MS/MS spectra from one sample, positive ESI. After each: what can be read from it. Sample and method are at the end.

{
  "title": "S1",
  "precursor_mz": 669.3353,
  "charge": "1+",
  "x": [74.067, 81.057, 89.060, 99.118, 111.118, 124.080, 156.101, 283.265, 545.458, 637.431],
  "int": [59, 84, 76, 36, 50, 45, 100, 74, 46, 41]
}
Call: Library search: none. No confident formula. tR 1044 s.

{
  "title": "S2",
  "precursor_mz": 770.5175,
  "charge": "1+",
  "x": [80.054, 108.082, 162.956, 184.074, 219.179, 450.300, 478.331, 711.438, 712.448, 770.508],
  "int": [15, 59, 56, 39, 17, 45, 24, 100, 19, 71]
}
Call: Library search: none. No confident formula. tR 1045 s.

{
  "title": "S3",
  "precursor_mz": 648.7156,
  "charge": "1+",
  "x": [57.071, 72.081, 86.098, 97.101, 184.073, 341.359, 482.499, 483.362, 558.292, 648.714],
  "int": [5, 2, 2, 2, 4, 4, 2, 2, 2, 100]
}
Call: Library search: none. No confident formula. tR 1052 s.

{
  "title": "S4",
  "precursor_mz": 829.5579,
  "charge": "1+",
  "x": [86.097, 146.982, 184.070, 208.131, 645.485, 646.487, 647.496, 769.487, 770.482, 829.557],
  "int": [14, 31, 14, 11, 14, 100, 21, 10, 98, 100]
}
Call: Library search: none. No confident formula. Precursor loses C3H9N to 770.482. tR 1061 s.

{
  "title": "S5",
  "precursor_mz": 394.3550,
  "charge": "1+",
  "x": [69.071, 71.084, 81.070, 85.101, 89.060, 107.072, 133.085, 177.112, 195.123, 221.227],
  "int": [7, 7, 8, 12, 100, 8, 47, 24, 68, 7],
  "annotation": ["C5H9+", "", "C6H9+", "C6H13+", "", "", "", "", "C8H19O5+ (C13H29N lost)", ""]
}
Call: Tentatively 2-[2-[2-(2-tridecoxyethoxy)ethoxy]ethoxy]ethanol, CCCCCCCCCCCCCOCCOCCOCCOCCO or a related isomer (C21H44O5, [M+NH4]+). Class: Organooxygen compounds. (p = 0.59). tR 1063 s.
Possible structures for C21H44O5 [M+NH4]+ (probability): 2-[2-[2-(2-tridecoxyethoxy)ethoxy]ethoxy]ethanol, CCCCCCCCCCCCCOCCOCCOCCOCCO 59% | not listed 41%

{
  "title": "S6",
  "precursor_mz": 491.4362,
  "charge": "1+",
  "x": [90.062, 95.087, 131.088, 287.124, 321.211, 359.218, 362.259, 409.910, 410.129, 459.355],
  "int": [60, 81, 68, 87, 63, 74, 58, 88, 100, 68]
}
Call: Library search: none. No confident formula. tR 1076 s.

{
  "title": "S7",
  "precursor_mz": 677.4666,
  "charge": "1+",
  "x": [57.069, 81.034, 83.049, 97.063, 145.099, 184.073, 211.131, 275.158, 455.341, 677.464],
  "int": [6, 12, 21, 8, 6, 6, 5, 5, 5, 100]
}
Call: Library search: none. No confident formula. tR 1076 s.

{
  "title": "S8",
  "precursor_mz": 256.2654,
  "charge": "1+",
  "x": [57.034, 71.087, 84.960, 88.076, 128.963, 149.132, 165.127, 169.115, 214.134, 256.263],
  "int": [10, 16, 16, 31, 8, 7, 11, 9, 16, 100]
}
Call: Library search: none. No confident formula. tR 1078 s.

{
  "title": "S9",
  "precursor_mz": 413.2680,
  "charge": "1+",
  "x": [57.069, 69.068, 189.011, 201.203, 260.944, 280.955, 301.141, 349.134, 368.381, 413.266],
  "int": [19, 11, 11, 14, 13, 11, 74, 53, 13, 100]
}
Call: Ion formula probably C24H38NaO4+. A better scan would help confirm this. tR 1079 s.

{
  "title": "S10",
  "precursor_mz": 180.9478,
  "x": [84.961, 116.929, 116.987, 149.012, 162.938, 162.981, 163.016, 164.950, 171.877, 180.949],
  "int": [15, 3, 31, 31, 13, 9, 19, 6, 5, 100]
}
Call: Reads as inorganic or metal-containing ion. A better scan would help confirm this. (p = 0.73). tR 1114 s.

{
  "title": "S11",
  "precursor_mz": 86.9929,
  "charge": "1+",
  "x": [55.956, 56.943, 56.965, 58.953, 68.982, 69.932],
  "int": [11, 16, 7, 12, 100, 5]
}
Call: Reads as inorganic or metal-containing ion. (p = 0.80). tR 1140 s.

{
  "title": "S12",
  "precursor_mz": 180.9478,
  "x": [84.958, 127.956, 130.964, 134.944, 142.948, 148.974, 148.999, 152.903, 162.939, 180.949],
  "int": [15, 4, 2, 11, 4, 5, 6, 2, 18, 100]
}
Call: Reads as inorganic or metal-containing ion. (p = 0.80). tR 1144 s.

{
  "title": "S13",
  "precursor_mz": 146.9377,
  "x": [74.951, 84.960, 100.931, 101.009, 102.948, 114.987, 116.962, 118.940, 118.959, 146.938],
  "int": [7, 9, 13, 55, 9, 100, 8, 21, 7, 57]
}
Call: Reads as inorganic or metal-containing ion. (p = 0.80). tR 1155 s.

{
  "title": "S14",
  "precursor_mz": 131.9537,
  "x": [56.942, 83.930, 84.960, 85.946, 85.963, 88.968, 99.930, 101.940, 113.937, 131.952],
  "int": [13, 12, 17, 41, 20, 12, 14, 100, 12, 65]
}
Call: Reads as inorganic or metal-containing ion. (p = 0.80). tR 1156 s.

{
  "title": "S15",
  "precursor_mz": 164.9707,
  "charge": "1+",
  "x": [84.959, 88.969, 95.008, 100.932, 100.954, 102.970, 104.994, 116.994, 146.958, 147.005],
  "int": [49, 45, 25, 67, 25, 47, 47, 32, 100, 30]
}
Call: Reads as inorganic or metal-containing ion. (p = 0.80). tR 1228 s.

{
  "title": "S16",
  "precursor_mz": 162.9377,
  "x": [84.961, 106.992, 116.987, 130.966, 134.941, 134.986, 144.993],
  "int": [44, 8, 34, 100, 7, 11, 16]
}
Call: Reads as inorganic or metal-containing ion. (p = 0.80). tR 1248 s.

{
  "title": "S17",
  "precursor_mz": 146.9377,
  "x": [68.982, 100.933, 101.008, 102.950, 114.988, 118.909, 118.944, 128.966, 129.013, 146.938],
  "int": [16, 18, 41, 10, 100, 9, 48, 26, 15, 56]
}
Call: Reads as inorganic or metal-containing ion. (p = 0.80). tR 1253 s.

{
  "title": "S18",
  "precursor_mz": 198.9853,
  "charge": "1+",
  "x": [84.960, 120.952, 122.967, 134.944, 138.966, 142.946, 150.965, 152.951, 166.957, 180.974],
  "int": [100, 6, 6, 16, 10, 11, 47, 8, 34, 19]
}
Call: Reads as inorganic or metal-containing ion. (p = 0.80). tR 1286 s.

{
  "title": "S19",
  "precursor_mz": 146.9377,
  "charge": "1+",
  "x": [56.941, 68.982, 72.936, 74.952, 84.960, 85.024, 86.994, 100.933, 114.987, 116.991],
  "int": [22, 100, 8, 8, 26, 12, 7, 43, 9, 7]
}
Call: Reads as inorganic or metal-containing ion. (p = 0.80). tR 1291 s.

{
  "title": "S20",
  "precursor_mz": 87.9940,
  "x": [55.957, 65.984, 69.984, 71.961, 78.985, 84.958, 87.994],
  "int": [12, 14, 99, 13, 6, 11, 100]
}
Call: Reads as inorganic or metal-containing ion. (p = 0.80). tR 1316 s.

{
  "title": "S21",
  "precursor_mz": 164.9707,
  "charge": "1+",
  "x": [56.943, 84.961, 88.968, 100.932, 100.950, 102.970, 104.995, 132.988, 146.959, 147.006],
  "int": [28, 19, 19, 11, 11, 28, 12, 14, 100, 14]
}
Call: Reads as inorganic or metal-containing ion. (p = 0.80). tR 1321 s.

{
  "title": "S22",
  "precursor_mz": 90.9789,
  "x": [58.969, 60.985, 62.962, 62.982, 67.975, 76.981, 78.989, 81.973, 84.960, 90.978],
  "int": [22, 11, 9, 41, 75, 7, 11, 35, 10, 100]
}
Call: Reads as inorganic or metal-containing ion. (p = 0.80). tR 1337 s.

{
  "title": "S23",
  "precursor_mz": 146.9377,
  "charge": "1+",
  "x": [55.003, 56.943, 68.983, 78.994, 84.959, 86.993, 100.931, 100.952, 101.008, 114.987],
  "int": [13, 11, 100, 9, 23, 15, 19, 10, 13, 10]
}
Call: Reads as inorganic or metal-containing ion. (p = 0.80). tR 1409 s.

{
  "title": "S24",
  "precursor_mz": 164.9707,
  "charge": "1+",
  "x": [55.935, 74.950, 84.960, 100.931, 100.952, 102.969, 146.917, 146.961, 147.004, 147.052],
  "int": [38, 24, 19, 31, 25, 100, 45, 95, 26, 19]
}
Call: Reads as inorganic or metal-containing ion. (p = 0.80). tR 1414 s.

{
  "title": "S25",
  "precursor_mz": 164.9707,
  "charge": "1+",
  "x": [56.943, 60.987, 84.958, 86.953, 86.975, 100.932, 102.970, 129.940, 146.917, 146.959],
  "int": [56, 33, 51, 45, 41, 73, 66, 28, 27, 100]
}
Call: Reads as inorganic or metal-containing ion. (p = 0.80). tR 1444 s.

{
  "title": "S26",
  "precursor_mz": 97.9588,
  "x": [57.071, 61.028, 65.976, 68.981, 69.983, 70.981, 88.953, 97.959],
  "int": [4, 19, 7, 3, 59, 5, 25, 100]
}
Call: Reads as inorganic or metal-containing ion. (p = 0.80). tR 1469 s.

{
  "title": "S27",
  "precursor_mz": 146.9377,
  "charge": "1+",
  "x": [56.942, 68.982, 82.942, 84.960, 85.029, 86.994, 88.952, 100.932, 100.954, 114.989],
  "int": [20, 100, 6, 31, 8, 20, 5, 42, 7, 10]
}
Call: Reads as inorganic or metal-containing ion. (p = 0.80). tR 1478 s.

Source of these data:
Source: Mus musculus
Instrument: 6545 Q-TOF LC/MS
Preparation in this study: BALF extracted with chloroform-methanol-water (1:3:1); Agilent 6545 Q-TOF, Poroshell 120 SB-C18 reversed-phase column, positive ESI mode, MS1 threshold 1E4, MS2 1E3.
Latitude and longitude as deposited: 40.00 N, 83.02 W
Extract: chloroform-methanol-water (1:3:1)
Treatment: ARDS, engineered EVs (IL4)
Health: ARDS
Material: bronchoalveolar lavage fluid
Project: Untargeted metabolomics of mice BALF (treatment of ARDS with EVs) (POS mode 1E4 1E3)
